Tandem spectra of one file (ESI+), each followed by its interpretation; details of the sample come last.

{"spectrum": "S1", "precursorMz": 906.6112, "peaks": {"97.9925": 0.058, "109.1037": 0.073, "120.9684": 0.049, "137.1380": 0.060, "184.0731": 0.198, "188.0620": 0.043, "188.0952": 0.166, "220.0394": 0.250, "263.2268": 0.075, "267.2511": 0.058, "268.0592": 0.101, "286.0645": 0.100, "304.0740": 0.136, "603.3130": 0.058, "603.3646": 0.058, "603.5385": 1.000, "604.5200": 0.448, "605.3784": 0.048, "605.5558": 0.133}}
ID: Ion C47H89NO13P+, likely [M+H]+ of C47H88NO13P; structure open. A better scan would help confirm this. RT 10.6 min.
Ranked candidates for C47H88NO13P [M+H]+: 0.21 CCCCCC=CCC=CCCCCCCCC(=O)OC(COC(=O)CCCCCCCCCCCCCCCCC)COP(=O)(O)OCCNCC1(O)OCC(O)C(O)C1O; 0.79 none of these
Fragment ions: 120.9684 = C2H2O4P+; 603.3130 = C26H52O13P+; 603.3646 = C31H56O9P+; 605.3784 = C31H58O9P+; 605.5558 = C36H78O4P+

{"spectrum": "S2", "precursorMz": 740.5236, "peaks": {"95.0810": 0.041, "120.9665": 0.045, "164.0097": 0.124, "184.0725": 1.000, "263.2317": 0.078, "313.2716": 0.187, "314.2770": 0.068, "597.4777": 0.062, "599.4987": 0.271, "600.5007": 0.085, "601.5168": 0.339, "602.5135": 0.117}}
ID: Best ion formula, uncertain: C41H75NO8P+. RT 10.8 min.
Fragment ions: 164.0097 = C4H7NO4P+; 313.2716 = C19H37O3+; 599.4987 = C39H67O4+; 601.5168 = C39H69O4+; 602.5135 = C38H68NO4+

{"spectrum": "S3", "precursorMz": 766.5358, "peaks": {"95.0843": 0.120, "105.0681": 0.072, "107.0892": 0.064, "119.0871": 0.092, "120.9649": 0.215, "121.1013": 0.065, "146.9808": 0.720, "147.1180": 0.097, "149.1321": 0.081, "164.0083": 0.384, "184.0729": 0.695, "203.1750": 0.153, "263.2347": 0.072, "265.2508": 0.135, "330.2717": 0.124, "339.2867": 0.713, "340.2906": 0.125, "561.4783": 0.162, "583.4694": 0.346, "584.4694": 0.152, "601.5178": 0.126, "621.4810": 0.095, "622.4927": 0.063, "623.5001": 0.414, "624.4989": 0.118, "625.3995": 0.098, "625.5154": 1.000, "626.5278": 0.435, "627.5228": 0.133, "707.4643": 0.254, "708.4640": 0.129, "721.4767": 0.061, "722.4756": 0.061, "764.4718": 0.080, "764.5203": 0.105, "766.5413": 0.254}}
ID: Best ion formula, uncertain: C43H77NO8P+. RT 10.8 min.
Fragment ions: 95.0843 = C7H11+; 105.0681 = C8H9+; 121.1013 = C9H13+; 149.1321 = C11H17+; 263.2347 = C18H31O+; 265.2508 = C18H33O+; 339.2867 = C21H39O3+; 601.5178 = C39H69O4+; 622.4927 = C37H69NO4P+; 625.5154 = C41H69O4+; 707.4643 = C40H68O8P+; 721.4767 = C41H70O8P+; 722.4756 = C40H69NO8P+; 766.5413 = C43H77NO8P+ (precursor)

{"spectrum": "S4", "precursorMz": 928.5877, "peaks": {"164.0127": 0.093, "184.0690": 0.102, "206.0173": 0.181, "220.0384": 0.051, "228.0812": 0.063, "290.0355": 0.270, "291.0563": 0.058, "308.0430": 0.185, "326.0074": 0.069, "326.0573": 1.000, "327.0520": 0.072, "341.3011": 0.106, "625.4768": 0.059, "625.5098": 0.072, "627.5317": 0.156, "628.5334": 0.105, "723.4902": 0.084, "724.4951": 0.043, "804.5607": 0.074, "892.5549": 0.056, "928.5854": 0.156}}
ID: Best ion formula, uncertain: C49H87NO13P+. RT 10.9 min.
Fragment ions: 228.0812 = C17H10N+; 341.3011 = C21H41O3+; 627.5317 = C41H71O4+; 724.4951 = C40H70NO10+; 928.5854 = C49H87NO13P+ (precursor)

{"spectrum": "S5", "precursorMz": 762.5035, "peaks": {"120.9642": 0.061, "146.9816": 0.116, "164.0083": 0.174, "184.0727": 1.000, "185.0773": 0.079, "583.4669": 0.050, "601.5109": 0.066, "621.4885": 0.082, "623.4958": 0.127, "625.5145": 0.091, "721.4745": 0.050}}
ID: Best ion formula, uncertain: C43H73NO8P+. Likely class: Glycerophospholipids. RT 11.1 min.
Fragment ions: 621.4885 = C41H65O4+; 625.5145 = C41H69O4+; 721.4745 = C41H70O8P+

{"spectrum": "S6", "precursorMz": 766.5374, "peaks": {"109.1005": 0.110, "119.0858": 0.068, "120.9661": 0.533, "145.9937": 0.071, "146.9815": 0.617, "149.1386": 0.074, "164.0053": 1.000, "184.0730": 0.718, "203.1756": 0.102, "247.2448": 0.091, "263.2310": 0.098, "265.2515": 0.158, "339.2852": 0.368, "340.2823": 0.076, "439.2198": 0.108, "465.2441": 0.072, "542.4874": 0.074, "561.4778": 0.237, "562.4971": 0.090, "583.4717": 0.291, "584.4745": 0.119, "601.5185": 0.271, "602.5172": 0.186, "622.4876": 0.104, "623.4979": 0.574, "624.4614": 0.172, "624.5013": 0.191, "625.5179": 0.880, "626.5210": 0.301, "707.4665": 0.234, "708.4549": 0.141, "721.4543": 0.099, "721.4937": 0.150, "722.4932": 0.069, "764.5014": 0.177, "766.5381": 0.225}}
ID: Best ion formula, uncertain: C43H77NO8P+. Likely class: Glycerophospholipids. RT 11.3 min.
Fragment ions: 109.1005 = C8H13+; 119.0858 = C9H11+; 265.2515 = C18H33O+; 339.2852 = C21H39O3+; 340.2823 = C20H38NO3+; 439.2198 = C23H36O6P+; 601.5185 = C39H69O4+; 622.4876 = C37H69NO4P+; 624.4614 = C32H67NO8P+; 625.5179 = C41H69O4+; 707.4665 = C40H68O8P+; 708.4549 = C39H67NO8P+; 766.5381 = C43H77NO8P+ (precursor)

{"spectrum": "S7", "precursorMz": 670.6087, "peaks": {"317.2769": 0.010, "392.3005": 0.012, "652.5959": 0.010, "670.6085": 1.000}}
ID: Best ion formula, uncertain: C44H80NO3+. A better scan would help confirm this. RT 11.4 min.

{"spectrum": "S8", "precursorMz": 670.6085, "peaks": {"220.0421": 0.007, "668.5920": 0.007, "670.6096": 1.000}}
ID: Best ion formula, uncertain: C44H80NO3+. A better scan would help confirm this. RT 11.4 min.

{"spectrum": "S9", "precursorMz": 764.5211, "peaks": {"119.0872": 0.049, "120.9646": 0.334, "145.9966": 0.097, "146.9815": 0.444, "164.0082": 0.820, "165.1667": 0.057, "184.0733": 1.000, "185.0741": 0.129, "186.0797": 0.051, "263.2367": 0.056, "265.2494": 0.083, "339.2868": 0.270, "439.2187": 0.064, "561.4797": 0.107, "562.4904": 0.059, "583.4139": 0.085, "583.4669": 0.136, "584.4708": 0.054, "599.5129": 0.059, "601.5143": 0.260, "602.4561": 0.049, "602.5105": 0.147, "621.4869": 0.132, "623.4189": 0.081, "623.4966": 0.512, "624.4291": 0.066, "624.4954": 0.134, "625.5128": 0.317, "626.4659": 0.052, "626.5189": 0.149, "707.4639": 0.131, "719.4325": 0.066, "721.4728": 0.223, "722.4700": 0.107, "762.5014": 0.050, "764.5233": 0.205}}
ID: Best ion formula, uncertain: C41H76NNaO8P+. Another ion of the same compound would help confirm this. RT 11.5 min.
Fragment ions: 145.9966 = C2H6NNaO3P+; 146.9815 = C2H5NaO4P+; 164.0082 = C2H8NNaO4P+; 263.2367 = C18H31O+; 623.4189 = C39H60O4P+; 623.4966 = C39H68NaO4+; 624.4291 = C33H64NNaO6P+; 707.4639 = C38H69NaO8P+; 721.4728 = C39H71NaO8P+; 722.4700 = C38H70NNaO8P+; 764.5233 = C41H76NNaO8P+ (precursor)

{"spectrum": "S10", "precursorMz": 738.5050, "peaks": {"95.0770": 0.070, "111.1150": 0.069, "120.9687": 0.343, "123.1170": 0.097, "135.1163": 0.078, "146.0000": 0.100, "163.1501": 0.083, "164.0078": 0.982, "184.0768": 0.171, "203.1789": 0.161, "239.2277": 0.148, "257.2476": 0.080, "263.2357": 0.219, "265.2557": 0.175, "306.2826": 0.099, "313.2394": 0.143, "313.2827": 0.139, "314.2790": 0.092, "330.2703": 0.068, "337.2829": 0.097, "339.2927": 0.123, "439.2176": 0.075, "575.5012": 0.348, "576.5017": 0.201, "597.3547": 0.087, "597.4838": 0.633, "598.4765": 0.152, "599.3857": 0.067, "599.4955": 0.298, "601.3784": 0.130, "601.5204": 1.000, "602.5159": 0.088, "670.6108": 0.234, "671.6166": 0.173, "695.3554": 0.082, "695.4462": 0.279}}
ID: Best ion formula, uncertain: C39H74NNaO8P+. RT 11.6 min.
Fragment ions: 111.1150 = C8H15+; 120.9687 = C2H2O4P+; 123.1170 = C9H15+; 135.1163 = C10H15+; 146.0000 = C4H5NO3P+; 164.0078 = C2H8NNaO4P+; 203.1789 = C15H23+; 257.2476 = C16H33O2+; 314.2790 = C20H37NNa+; 439.2176 = C21H37NaO6P+; 597.3547 = C30H55NaO8P+; 602.5159 = C38H68NO4+

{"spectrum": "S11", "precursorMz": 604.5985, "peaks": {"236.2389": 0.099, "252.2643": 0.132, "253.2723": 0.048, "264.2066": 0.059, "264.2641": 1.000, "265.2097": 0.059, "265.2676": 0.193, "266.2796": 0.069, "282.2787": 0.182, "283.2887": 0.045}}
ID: Best ion formula, uncertain: C40H78NO2+. Another ion of the same compound would help confirm this. Some main peaks are unassigned, so the spectrum may be mixed. RT 11.6 min.

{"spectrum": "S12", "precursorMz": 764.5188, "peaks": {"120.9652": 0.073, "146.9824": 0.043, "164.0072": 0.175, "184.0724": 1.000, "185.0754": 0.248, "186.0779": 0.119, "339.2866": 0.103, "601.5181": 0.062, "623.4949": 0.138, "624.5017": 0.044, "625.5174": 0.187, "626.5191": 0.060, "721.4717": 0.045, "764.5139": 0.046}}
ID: Best ion formula, uncertain: C41H76NNaO8P+. RT 12.1 min.
Fragment ions: 164.0072 = C2H8NNaO4P+; 623.4949 = C39H68NaO4+; 721.4717 = C39H71NaO8P+; 764.5139 = C41H76NNaO8P+ (precursor)

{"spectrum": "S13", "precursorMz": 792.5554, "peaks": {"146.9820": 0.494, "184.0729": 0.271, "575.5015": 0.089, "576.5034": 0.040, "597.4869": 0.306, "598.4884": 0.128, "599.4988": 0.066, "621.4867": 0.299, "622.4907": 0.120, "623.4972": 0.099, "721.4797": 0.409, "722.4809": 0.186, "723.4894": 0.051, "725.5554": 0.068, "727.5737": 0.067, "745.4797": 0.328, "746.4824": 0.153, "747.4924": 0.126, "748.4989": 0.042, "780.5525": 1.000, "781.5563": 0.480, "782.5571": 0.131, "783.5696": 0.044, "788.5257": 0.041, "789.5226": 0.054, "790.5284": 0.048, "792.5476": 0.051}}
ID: Best ion formula, uncertain: C45H79NO8P+. RT 12.2 min.
Fragment ions: 575.5015 = C37H67O4+; 599.4988 = C39H67O4+; 721.4797 = C41H70O8P+; 723.4894 = C41H72O8P+; 747.4924 = C43H72O8P+; 792.5476 = C45H79NO8P+ (precursor)

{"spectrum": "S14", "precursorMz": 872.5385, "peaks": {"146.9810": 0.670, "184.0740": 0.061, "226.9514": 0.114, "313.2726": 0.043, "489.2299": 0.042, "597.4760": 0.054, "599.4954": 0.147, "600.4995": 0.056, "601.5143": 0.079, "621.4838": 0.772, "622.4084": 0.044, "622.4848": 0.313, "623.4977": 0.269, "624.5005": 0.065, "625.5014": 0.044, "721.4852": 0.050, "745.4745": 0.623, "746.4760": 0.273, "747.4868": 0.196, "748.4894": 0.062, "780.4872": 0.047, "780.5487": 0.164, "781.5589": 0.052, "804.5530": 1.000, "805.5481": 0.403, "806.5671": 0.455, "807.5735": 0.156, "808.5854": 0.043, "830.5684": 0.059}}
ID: Best ion formula, uncertain: C47H80NNaO10P+. Another ion of the same compound would help confirm this. RT 12.3 min.
Fragment ions: 146.9810 = C2H5NaO4P+; 313.2726 = C19H37O3+

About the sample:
Source given for the study: animalia
Mass spectrometer: maXis
Preparation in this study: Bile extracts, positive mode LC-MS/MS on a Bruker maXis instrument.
Method: positive mode LC-MS/MS, maXis
Material: bile
Dataset: Bile Extracts from over 1600 animals Positive mode
Keywords: Bile Acids, Animals, Bile Salts
MassIVE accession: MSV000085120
